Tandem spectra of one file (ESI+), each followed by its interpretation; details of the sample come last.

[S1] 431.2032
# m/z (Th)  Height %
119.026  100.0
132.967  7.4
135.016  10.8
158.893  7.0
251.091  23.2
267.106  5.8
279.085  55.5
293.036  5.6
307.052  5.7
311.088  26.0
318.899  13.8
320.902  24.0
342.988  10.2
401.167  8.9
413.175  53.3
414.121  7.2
Ion formula probably C24H31O7+. A better scan would help confirm this. Some main peaks are unassigned, so the spectrum may be mixed. RT = 7.8 min

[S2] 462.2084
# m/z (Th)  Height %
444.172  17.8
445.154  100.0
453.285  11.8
Ion formula probably C24H32NO8+. This ion alone may not settle the call. Some main peaks are unassigned, so the spectrum may be mixed. RT = 7.8 min

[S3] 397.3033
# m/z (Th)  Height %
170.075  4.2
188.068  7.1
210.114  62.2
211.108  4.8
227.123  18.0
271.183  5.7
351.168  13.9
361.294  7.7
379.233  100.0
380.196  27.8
Composition C22H41N2O4+; not identified further. A better scan would help confirm this. Some main peaks are unassigned, so the spectrum may be mixed. RT = 7.9 min

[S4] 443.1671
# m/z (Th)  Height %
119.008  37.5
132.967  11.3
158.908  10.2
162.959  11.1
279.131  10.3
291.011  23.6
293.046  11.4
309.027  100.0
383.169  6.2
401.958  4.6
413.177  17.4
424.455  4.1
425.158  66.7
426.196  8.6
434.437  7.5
Neutral losses: H2O to 425.158. RT = 8.0 min

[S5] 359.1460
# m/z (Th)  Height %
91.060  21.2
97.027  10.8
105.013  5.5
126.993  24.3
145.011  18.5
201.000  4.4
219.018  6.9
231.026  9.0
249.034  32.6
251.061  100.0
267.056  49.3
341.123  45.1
Ion formula probably C20H23O6+. A better scan would help confirm this. Some main peaks are unassigned, so the spectrum may be mixed. RT = 8.1 min

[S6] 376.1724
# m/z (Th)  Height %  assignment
91.054  100.0  C7H7+
105.033  10.6  C7H5O+
107.048  22.0  C7H7O+
111.043  8.5  C6H7O2+
115.886  6.0
127.039  10.7
129.054  25.1  C6H9O3+
135.080  9.0  C9H11O+
147.064  69.1  C6H11O4+
152.059  6.8
154.875  5.4
178.975  31.8
191.104  21.5
197.183  7.1
209.115  23.9  C12H17O3+
215.971  5.6
271.030  6.8
340.246  9.7
349.312  5.8
Ion C20H26NO6+, likely [M+NH4]+ of C20H22O6; structure open. (p = 0.81). RT = 8.1 min.
Candidates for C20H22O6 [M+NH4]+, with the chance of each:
0.13 OCC(O)C1OC(c2ccccc2)OC2COC(c3ccccc3)OC21
0.08 OC1COC(c2ccccc2)OC1C(O)C1COC(c2ccccc2)O1
0.08 OCC1OC(c2ccccc2)OC2C(CO)OC(c3ccccc3)OC12
0.07 OC(C1COC(c2ccccc2)O1)C(O)C1COC(c2ccccc2)O1
0.05 OC1COC(c2ccccc2)OC(C2COC(c3ccccc3)O2)C1O
0.59 not listed

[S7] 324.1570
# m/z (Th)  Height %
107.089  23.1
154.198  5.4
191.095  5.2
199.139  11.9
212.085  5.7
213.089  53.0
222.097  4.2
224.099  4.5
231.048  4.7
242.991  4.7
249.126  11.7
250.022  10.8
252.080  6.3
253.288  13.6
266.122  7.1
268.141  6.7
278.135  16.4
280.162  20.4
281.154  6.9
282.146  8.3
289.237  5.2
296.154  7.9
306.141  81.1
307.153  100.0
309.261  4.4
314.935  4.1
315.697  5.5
Ion C20H22NO3+, likely [M+H]+ of C20H21NO3; structure open. RT = 8.4 min

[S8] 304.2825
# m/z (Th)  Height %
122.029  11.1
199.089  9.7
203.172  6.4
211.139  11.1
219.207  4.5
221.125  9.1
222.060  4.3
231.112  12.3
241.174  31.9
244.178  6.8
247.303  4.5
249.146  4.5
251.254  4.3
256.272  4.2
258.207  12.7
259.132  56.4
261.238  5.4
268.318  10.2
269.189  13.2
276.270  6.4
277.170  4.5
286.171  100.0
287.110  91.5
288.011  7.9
Composition C17H38NO3+; not identified further. A better scan would help confirm this. Some main peaks are unassigned, so the spectrum may be mixed. RT = 8.4 min

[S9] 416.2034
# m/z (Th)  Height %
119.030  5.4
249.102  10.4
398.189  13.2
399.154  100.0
Ion formula probably C23H30NO6+. A better scan would help confirm this. Some main peaks are unassigned, so the spectrum may be mixed. RT = 8.5 min

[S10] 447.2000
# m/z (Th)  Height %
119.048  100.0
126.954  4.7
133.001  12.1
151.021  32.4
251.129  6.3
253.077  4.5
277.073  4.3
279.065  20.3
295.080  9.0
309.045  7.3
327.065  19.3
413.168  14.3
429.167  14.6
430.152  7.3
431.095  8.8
Ion formula probably C24H31O8+. A better scan would help confirm this. Some main peaks are unassigned, so the spectrum may be mixed. RT = 8.6 min

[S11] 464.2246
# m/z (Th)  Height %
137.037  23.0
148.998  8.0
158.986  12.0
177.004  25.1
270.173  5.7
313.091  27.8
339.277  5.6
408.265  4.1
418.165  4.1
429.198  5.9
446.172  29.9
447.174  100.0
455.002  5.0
Ion formula probably C24H34NO8+. A better scan would help confirm this. Some main peaks are unassigned, so the spectrum may be mixed. RT = 8.6 min

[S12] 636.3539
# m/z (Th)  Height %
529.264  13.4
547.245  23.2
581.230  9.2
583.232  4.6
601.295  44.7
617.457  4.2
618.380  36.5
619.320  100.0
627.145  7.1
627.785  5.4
Composition C30H54NO13+; not identified further. A better scan would help confirm this. Some main peaks are unassigned, so the spectrum may be mixed. RT = 8.8 min

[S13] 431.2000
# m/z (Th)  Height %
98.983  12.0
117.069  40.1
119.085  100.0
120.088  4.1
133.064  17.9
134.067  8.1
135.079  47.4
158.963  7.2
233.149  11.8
Low-mass fragments fit 135.079 C9H11O+, 119.085 C9H11+, 117.069 C9H9+. RT = 8.9 min

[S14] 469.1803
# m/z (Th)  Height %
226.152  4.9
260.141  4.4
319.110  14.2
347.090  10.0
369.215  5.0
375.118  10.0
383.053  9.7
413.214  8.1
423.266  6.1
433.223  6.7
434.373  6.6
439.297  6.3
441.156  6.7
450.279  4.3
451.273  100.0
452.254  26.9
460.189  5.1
Ion formula probably C24H30NaO8+. A better scan would help confirm this. Some main peaks are unassigned, so the spectrum may be mixed. RT = 9.0 min

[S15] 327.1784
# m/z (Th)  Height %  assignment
135.080  26.3  C9H11O+
197.152  9.4  C12H21O2+
207.100  100.0  C12H15O3+
215.045  4.4
235.095  85.4
253.105  57.8  C13H17O5+
271.108  4.8
Ion C17H27O6+, likely [M+H]+ of C17H26O6; structure open. (p = 0.84). RT = 9.0 min

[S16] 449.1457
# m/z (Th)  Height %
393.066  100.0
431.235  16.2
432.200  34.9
Ion formula probably C19H31O8P2+. A better scan would help confirm this. Some main peaks are unassigned, so the spectrum may be mixed. RT = 9.2 min

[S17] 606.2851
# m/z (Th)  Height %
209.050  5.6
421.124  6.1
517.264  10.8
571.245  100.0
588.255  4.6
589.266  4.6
Composition C31H44NO11+; not identified further. A better scan would help confirm this. RT = 9.2 min

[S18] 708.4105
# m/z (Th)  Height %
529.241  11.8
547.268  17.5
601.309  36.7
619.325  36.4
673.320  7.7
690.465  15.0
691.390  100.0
Composition C34H62NO14+; not identified further. A better scan would help confirm this. RT = 9.2 min

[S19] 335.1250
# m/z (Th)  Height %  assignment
107.048  9.4  C7H7O+
109.100  4.2
119.048  10.9  C8H7O+
121.027  15.2  C7H5O2+
137.058  7.9  C8H9O2+
149.022  8.0  C8H5O3+
151.071  5.5
213.052  4.2
213.089  53.2  C14H13O2+
223.073  15.8  C15H11O2+
233.078  7.2  C13H13O4+
233.148  5.6
241.049  7.3  C14H9O4+
241.084  100.0  C15H13O3+
265.137  6.7
265.175  38.6
271.203  8.3
289.213  11.0
299.120  4.7
307.094  4.4  C19H15O4+
317.078  28.7
317.147  5.2
335.121  21.5  precursor
Ion formula probably C21H19O4+. (p = 0.59). RT = 9.2 min

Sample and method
Organism or sample type: Homo sapiens
Mass spectrometer: LTQ Orbitrap Velos
Preparation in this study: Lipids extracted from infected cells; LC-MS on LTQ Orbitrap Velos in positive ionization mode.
Dose: MOI 5
Time: 72 h post-infection
Method: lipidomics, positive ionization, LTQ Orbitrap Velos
Treatment: mock infection
Material: cells
Strain: 2B4
Study: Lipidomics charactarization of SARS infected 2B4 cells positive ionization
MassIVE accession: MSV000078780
